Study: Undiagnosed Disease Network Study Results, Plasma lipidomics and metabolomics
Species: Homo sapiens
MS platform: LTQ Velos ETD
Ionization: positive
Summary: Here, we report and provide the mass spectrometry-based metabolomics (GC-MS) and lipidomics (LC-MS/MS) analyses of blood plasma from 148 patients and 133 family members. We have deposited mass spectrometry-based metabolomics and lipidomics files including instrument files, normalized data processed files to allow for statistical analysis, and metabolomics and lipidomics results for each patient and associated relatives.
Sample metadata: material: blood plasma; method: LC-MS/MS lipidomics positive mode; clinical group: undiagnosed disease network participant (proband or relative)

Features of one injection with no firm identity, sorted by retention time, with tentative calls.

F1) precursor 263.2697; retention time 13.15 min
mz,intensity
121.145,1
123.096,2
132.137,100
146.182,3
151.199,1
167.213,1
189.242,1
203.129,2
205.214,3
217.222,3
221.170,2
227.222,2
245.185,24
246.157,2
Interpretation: Best ion formula, uncertain: C14H35N2O2+. A better scan would help confirm this.

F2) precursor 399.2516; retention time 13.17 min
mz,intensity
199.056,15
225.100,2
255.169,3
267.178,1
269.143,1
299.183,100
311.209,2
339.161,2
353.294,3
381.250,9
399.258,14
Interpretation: Ion formula C18H40O7P+; adduct and structure open. A better scan would help confirm this.

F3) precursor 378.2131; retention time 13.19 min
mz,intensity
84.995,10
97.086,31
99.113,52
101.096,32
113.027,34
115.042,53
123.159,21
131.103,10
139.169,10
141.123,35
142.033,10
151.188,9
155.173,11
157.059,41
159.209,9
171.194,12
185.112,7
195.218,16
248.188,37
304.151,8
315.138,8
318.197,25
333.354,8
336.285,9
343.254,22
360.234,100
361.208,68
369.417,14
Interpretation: Best ion formula, uncertain: C17H32NO8+. A better scan would help confirm this.

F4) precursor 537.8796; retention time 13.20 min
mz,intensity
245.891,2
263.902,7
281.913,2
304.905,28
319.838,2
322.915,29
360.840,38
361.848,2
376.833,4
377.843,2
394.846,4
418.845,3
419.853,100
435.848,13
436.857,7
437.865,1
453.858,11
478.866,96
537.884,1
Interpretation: Reads as inorganic or metal-containing ion. Confidence 0.80.

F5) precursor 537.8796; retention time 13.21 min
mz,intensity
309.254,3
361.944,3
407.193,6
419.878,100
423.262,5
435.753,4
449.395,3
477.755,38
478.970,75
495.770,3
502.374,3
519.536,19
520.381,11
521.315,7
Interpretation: Reads as inorganic or metal-containing ion. Confidence 0.65.

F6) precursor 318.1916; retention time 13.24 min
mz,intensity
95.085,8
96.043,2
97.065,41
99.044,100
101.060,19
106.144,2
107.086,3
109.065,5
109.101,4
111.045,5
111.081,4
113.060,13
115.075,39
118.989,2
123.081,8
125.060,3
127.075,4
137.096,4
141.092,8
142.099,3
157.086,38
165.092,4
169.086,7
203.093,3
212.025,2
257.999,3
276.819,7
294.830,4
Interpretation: C15H28NO6+; most likely C15H24O6 as [M+NH4]+. No structure assigned. Confidence 0.88.
Fragment ions: 95.085 C7H11+ | 97.065 C6H9O+ | 99.044 C5H7O2+ | 101.060 C5H9O2+ | 109.065 C7H9O+ | 109.101 C8H13+ | 111.045 C6H7O2+ | 111.081 C7H11O+ | 113.060 C6H9O2+ | 115.075 C6H11O2+ | 123.081 C8H11O+ (C7H17NO5 lost) | 137.096 C9H13O+ (C6H15NO5 lost) | 141.092 C8H13O2+ (C7H15NO4 lost) | 157.086 C8H13O3+ (C7H15NO3 lost) | 165.092 C10H13O2+ (C5H15NO4 lost) | 169.086 C9H13O3+ (C6H15NO3 lost)
Ranked candidates for C15H24O6 [M+NH4]+: CC=COC1C(C2COC(C)(C)O2)OC2OC(C)(C)OC21, p=0.11 | other, p=0.89

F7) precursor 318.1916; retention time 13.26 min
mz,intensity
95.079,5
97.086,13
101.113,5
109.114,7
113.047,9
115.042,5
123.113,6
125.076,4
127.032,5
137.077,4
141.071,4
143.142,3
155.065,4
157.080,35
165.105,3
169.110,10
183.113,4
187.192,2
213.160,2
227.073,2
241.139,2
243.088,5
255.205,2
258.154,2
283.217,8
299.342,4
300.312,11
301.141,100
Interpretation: Ion formula C15H28NO6+; adduct and structure open. A better scan would help confirm this. Much of the strong signal is not assigned to this ion.

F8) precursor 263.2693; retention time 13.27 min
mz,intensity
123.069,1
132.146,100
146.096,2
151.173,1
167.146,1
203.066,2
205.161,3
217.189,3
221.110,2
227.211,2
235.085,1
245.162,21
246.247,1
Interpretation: Best ion formula, uncertain: C14H35N2O2+. A better scan would help confirm this. Much of the strong signal is not assigned to this ion.

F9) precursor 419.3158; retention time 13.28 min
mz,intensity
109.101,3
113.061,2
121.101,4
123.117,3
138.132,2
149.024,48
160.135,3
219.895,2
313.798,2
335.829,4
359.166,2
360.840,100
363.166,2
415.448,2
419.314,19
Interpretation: C26H43O4+; most likely C26H42O4 as [M+H]+. No structure assigned.

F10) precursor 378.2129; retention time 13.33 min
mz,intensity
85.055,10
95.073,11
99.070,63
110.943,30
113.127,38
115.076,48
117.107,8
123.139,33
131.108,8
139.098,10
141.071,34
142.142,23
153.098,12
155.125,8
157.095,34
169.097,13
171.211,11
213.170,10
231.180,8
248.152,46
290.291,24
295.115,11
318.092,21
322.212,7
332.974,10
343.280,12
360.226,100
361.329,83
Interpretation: Best ion formula, uncertain: C17H32NO8+. A better scan would help confirm this.

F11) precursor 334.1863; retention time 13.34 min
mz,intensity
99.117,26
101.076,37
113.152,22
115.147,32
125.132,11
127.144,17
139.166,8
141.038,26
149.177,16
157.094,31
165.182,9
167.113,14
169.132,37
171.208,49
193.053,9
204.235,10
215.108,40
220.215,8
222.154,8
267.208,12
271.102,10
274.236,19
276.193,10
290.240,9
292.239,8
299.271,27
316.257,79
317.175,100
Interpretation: Low-mass fragments fit 125.132 C9H17+, 99.117 C7H15+.

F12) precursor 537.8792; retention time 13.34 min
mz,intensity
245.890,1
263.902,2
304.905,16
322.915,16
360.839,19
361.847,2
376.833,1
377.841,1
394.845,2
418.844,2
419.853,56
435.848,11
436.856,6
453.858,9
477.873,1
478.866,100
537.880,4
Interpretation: Reads as inorganic or metal-containing ion. Confidence 0.80.

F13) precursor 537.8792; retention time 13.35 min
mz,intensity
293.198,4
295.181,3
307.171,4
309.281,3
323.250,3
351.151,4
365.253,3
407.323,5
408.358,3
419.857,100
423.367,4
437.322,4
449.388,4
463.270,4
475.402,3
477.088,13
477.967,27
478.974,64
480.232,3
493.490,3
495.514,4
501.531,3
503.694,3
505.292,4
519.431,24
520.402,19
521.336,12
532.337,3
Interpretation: Reads as inorganic or metal-containing ion. A better scan would help confirm this. Confidence 0.78.

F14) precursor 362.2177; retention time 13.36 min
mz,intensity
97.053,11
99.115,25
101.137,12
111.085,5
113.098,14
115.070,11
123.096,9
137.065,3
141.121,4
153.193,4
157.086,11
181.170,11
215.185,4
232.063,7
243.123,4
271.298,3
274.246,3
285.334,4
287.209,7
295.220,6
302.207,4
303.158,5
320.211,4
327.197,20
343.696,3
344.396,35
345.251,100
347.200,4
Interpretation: Ion formula C17H32NO7+; adduct and structure open. A better scan would help confirm this.

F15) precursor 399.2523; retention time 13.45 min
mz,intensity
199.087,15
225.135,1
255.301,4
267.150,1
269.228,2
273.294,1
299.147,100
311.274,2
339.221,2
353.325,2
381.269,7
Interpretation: Ion formula C18H40O7P+; adduct and structure open. A better scan would help confirm this. Much of the strong signal is not assigned to this ion.
